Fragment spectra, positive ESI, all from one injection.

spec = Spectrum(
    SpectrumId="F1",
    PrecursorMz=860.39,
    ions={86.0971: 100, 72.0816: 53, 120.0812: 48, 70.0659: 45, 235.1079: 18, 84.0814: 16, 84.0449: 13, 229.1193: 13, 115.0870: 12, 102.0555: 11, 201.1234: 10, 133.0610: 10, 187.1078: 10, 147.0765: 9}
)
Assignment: Fragments with one fitting formula: 147.0765 C5H11N2O3+, 115.0870 C5H11N2O+, 102.0555 C4H8NO2+, 86.0971 C5H12N+, 84.0814 C5H10N+, 84.0449 C4H6NO+, 72.0816 C4H10N+, 70.0659 C4H8N+. RT 7.9 min.

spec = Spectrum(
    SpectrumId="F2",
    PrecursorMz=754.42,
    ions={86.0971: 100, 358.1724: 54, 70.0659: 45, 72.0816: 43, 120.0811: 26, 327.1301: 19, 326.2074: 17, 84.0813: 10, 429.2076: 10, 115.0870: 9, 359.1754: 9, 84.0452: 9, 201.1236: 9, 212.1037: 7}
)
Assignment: Fragments with one fitting formula: 115.0870 C5H11N2O+, 86.0971 C5H12N+, 84.0813 C5H10N+, 84.0452 C4H6NO+, 72.0816 C4H10N+, 70.0659 C4H8N+. RT 7.9 min.

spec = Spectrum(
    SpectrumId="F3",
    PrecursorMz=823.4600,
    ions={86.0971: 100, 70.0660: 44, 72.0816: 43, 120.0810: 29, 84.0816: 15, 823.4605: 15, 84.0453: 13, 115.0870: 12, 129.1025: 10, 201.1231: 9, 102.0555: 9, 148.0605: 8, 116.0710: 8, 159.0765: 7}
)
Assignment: Fragments with one fitting formula: 159.0765 C6H11N2O3+, 129.1025 C6H13N2O+, 116.0710 C5H10NO2+, 115.0870 C5H11N2O+, 102.0555 C4H8NO2+, 86.0971 C5H12N+, 84.0816 C5H10N+, 84.0453 C4H6NO+, 72.0816 C4H10N+, 70.0660 C4H8N+. RT 7.9 min.

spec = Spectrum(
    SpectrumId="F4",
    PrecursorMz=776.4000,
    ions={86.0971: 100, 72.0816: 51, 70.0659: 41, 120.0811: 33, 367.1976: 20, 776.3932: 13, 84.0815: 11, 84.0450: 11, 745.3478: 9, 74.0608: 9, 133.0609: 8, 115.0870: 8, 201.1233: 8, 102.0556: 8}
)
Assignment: Fragments with one fitting formula: 115.0870 C5H11N2O+, 102.0556 C4H8NO2+, 86.0971 C5H12N+, 84.0815 C5H10N+, 84.0450 C4H6NO+, 74.0608 C3H8NO+, 72.0816 C4H10N+, 70.0659 C4H8N+. RT 7.9 min.

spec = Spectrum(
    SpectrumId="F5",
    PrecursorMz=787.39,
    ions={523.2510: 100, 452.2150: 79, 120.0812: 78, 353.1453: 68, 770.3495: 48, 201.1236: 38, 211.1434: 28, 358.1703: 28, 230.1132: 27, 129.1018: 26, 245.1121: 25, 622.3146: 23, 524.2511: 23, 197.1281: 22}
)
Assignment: Unassigned. RT 7.9 min.

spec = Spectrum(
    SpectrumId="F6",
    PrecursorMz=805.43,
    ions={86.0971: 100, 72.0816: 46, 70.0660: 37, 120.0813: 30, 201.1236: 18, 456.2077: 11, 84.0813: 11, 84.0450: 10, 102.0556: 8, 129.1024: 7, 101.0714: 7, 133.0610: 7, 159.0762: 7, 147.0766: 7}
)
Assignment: Fragments with one fitting formula: 159.0762 C6H11N2O3+, 147.0766 C5H11N2O3+, 129.1024 C6H13N2O+, 102.0556 C4H8NO2+, 101.0714 C4H9N2O+, 86.0971 C5H12N+, 84.0813 C5H10N+, 84.0450 C4H6NO+, 72.0816 C4H10N+, 70.0660 C4H8N+. RT 7.9 min.

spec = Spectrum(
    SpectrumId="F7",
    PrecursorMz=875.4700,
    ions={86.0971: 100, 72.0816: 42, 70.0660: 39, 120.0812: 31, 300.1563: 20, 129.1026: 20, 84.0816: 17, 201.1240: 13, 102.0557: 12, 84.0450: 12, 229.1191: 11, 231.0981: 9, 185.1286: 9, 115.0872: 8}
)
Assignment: Fragments with one fitting formula: 129.1026 C6H13N2O+, 115.0872 C5H11N2O+, 102.0557 C4H8NO2+, 86.0971 C5H12N+, 84.0816 C5H10N+, 84.0450 C4H6NO+, 72.0816 C4H10N+, 70.0660 C4H8N+. RT 7.9 min.

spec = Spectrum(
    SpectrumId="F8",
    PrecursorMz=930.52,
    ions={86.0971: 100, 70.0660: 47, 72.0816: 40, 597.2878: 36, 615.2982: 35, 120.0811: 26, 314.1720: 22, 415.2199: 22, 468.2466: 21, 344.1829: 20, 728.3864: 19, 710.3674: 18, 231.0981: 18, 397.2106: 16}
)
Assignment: Fragments with one fitting formula: 86.0971 C5H12N+, 72.0816 C4H10N+, 70.0660 C4H8N+. RT 7.9 min.

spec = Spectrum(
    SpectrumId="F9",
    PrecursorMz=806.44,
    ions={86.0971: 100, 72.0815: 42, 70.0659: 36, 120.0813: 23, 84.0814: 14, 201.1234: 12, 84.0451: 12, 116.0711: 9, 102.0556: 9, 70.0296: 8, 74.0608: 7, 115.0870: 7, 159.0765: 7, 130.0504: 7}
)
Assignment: Fragments with one fitting formula: 159.0765 C6H11N2O3+, 130.0504 C5H8NO3+, 116.0711 C5H10NO2+, 115.0870 C5H11N2O+, 102.0556 C4H8NO2+, 86.0971 C5H12N+, 84.0814 C5H10N+, 84.0451 C4H6NO+, 74.0608 C3H8NO+, 72.0815 C4H10N+, 70.0659 C4H8N+, 70.0296 C3H4NO+. RT 7.9 min.

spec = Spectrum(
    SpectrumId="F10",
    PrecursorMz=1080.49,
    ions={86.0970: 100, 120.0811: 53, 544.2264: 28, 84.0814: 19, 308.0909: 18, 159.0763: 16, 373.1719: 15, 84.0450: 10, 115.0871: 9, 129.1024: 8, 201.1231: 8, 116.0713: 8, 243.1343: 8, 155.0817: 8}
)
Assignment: Fragments with one fitting formula: 159.0763 C6H11N2O3+, 129.1024 C6H13N2O+, 116.0713 C5H10NO2+, 115.0871 C5H11N2O+, 86.0970 C5H12N+, 84.0814 C5H10N+, 84.0450 C4H6NO+. RT 7.9 min.

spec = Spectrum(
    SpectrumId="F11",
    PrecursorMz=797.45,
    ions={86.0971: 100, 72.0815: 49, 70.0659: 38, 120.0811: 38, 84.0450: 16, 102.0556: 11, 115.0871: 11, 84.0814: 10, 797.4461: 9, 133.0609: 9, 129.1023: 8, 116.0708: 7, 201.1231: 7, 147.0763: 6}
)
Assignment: Fragments with one fitting formula: 147.0763 C5H11N2O3+, 116.0708 C5H10NO2+, 115.0871 C5H11N2O+, 102.0556 C4H8NO2+, 86.0971 C5H12N+, 84.0814 C5H10N+, 84.0450 C4H6NO+, 72.0815 C4H10N+, 70.0659 C4H8N+. RT 7.9 min.

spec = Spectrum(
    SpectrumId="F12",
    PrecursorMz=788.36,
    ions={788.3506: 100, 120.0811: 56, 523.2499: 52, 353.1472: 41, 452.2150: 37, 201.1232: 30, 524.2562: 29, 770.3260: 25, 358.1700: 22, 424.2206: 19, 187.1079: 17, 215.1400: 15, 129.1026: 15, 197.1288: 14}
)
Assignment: Fragments with one fitting formula: 129.1026 C6H13N2O+. RT 7.9 min.

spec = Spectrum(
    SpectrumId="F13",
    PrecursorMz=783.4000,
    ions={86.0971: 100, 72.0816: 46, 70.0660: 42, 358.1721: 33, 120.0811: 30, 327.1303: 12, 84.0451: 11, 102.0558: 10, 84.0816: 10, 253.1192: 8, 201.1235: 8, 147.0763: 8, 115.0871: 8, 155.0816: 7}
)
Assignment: Fragments with one fitting formula: 147.0763 C5H11N2O3+, 115.0871 C5H11N2O+, 102.0558 C4H8NO2+, 86.0971 C5H12N+, 84.0816 C5H10N+, 84.0451 C4H6NO+, 72.0816 C4H10N+, 70.0660 C4H8N+. RT 7.9 min.

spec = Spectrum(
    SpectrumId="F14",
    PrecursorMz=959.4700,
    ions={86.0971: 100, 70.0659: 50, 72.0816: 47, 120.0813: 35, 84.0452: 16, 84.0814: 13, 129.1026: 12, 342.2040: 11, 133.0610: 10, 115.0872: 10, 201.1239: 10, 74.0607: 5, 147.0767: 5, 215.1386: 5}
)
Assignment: Fragments with one fitting formula: 147.0767 C5H11N2O3+, 129.1026 C6H13N2O+, 115.0872 C5H11N2O+, 86.0971 C5H12N+, 84.0814 C5H10N+, 84.0452 C4H6NO+, 74.0607 C3H8NO+, 72.0816 C4H10N+, 70.0659 C4H8N+. RT 8.0 min.

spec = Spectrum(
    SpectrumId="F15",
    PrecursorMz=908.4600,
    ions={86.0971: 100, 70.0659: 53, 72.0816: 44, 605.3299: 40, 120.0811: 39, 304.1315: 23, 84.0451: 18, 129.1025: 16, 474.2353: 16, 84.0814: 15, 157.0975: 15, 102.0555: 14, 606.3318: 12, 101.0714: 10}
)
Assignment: Fragments with one fitting formula: 157.0975 C7H13N2O2+, 129.1025 C6H13N2O+, 102.0555 C4H8NO2+, 101.0714 C4H9N2O+, 86.0971 C5H12N+, 84.0814 C5H10N+, 84.0451 C4H6NO+, 72.0816 C4H10N+, 70.0659 C4H8N+. RT 8.0 min.

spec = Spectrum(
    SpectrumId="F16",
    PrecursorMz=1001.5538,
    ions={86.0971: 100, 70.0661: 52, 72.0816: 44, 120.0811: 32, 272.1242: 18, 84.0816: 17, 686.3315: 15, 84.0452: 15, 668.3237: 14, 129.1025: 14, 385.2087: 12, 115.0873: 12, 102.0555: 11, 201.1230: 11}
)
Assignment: Fragments with one fitting formula: 129.1025 C6H13N2O+, 115.0873 C5H11N2O+, 102.0555 C4H8NO2+, 86.0971 C5H12N+, 84.0816 C5H10N+, 84.0452 C4H6NO+, 72.0816 C4H10N+, 70.0661 C4H8N+. RT 8.0 min.

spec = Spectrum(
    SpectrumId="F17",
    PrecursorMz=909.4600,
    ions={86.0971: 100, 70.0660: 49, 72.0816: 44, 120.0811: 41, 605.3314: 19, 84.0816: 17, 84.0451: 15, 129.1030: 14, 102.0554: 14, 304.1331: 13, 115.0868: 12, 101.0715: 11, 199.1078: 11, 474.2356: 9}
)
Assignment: Fragments with one fitting formula: 129.1030 C6H13N2O+, 115.0868 C5H11N2O+, 102.0554 C4H8NO2+, 101.0715 C4H9N2O+, 86.0971 C5H12N+, 84.0816 C5H10N+, 84.0451 C4H6NO+, 72.0816 C4H10N+, 70.0660 C4H8N+. RT 8.0 min.

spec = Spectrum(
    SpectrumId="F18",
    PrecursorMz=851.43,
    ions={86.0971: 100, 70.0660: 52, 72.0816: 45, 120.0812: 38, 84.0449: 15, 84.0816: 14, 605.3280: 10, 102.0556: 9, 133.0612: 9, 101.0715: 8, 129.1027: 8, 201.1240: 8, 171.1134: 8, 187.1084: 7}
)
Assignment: Fragments with one fitting formula: 171.1134 C8H15N2O2+, 129.1027 C6H13N2O+, 102.0556 C4H8NO2+, 101.0715 C4H9N2O+, 86.0971 C5H12N+, 84.0816 C5H10N+, 84.0449 C4H6NO+, 72.0816 C4H10N+, 70.0660 C4H8N+. RT 8.0 min.

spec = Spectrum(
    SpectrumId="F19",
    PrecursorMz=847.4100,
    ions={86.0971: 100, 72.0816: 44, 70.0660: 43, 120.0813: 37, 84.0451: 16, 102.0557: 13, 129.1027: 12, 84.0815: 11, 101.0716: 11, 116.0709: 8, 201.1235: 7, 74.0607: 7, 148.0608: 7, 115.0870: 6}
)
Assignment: Fragments with one fitting formula: 129.1027 C6H13N2O+, 116.0709 C5H10NO2+, 115.0870 C5H11N2O+, 102.0557 C4H8NO2+, 101.0716 C4H9N2O+, 86.0971 C5H12N+, 84.0815 C5H10N+, 84.0451 C4H6NO+, 74.0607 C3H8NO+, 72.0816 C4H10N+, 70.0660 C4H8N+. RT 8.0 min.

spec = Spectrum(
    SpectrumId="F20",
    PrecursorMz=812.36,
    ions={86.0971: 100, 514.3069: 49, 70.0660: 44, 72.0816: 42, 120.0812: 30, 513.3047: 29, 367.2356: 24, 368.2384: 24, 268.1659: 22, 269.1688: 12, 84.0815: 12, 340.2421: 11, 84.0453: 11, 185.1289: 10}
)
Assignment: Fragments with one fitting formula: 86.0971 C5H12N+, 84.0815 C5H10N+, 84.0453 C4H6NO+, 72.0816 C4H10N+, 70.0660 C4H8N+. RT 8.0 min.

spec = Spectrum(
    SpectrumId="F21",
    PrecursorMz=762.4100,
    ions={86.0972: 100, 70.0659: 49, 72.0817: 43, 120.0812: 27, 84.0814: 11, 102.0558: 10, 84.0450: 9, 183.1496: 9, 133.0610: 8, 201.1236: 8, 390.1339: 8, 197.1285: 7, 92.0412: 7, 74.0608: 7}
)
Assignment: Fragments with one fitting formula: 102.0558 C4H8NO2+, 86.0972 C5H12N+, 84.0814 C5H10N+, 84.0450 C4H6NO+, 74.0608 C3H8NO+, 72.0817 C4H10N+, 70.0659 C4H8N+. RT 8.0 min.

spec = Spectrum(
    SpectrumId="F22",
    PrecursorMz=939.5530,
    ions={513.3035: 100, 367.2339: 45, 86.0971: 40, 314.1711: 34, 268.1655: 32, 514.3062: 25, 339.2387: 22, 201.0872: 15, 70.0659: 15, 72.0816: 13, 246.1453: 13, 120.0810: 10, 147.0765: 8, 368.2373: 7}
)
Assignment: Fragments with one fitting formula: 147.0765 C5H11N2O3+, 86.0971 C5H12N+, 72.0816 C4H10N+, 70.0659 C4H8N+. RT 8.0 min.

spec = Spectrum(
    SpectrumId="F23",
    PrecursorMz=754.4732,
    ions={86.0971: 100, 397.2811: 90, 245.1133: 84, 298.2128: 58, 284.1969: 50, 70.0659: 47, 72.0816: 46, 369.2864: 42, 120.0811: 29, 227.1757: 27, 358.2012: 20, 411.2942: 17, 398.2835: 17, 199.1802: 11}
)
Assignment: Fragments with one fitting formula: 86.0971 C5H12N+, 72.0816 C4H10N+, 70.0659 C4H8N+. RT 8.0 min.

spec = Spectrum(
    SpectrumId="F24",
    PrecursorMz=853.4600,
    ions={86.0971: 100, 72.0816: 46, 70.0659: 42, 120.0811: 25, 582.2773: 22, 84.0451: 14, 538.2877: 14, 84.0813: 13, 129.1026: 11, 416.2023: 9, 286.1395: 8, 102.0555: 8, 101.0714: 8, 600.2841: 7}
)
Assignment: Fragments with one fitting formula: 129.1026 C6H13N2O+, 102.0555 C4H8NO2+, 101.0714 C4H9N2O+, 86.0971 C5H12N+, 84.0813 C5H10N+, 84.0451 C4H6NO+, 72.0816 C4H10N+, 70.0659 C4H8N+. RT 8.0 min.

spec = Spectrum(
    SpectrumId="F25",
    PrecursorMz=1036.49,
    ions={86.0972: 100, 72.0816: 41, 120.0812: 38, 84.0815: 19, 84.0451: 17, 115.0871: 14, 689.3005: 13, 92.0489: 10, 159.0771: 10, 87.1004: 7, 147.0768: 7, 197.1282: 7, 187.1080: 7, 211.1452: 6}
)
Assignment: Fragments with one fitting formula: 159.0771 C6H11N2O3+, 147.0768 C5H11N2O3+, 115.0871 C5H11N2O+, 86.0972 C5H12N+, 84.0815 C5H10N+, 84.0451 C4H6NO+, 72.0816 C4H10N+. RT 8.0 min.

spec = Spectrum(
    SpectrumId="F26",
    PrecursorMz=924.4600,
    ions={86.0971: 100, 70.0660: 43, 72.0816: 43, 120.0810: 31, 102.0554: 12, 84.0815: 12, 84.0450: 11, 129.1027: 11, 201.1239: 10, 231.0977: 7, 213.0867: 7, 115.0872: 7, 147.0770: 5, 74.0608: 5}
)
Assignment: Fragments with one fitting formula: 129.1027 C6H13N2O+, 115.0872 C5H11N2O+, 102.0554 C4H8NO2+, 86.0971 C5H12N+, 84.0815 C5H10N+, 84.0450 C4H6NO+, 72.0816 C4H10N+, 70.0660 C4H8N+. RT 8.0 min.

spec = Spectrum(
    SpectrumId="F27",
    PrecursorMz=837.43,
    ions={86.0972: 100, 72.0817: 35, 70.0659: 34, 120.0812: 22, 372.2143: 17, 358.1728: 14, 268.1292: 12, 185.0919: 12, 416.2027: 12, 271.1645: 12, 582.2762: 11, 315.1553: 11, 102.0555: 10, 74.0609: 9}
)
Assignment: Fragments with one fitting formula: 102.0555 C4H8NO2+, 86.0972 C5H12N+, 74.0609 C3H8NO+, 72.0817 C4H10N+, 70.0659 C4H8N+. RT 8.0 min.

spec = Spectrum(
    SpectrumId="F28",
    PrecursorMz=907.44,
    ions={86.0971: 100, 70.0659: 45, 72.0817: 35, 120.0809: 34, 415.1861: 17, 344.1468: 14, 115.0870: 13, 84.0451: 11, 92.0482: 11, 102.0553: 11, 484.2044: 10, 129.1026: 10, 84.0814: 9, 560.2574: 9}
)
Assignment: Fragments with one fitting formula: 129.1026 C6H13N2O+, 115.0870 C5H11N2O+, 102.0553 C4H8NO2+, 86.0971 C5H12N+, 84.0814 C5H10N+, 84.0451 C4H6NO+, 72.0817 C4H10N+, 70.0659 C4H8N+. RT 8.0 min.

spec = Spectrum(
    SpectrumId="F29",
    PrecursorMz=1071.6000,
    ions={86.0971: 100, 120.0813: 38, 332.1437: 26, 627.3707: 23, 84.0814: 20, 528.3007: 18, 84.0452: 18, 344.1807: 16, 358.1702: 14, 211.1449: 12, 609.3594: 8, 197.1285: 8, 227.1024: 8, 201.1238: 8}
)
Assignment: Fragments with one fitting formula: 86.0971 C5H12N+, 84.0814 C5H10N+, 84.0452 C4H6NO+. RT 8.0 min.

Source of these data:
Organism or sample type: Nostoc punctiforme
MS platform: Q Exactive
Study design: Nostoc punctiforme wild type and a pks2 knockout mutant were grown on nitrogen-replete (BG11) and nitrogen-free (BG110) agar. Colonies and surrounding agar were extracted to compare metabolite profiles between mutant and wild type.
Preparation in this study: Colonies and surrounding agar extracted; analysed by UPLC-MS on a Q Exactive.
Strain: ATCC 29133 (PCC 73102)
Genotype: wild type
Study: Nostoc punctiforme ATCC 29133
MassIVE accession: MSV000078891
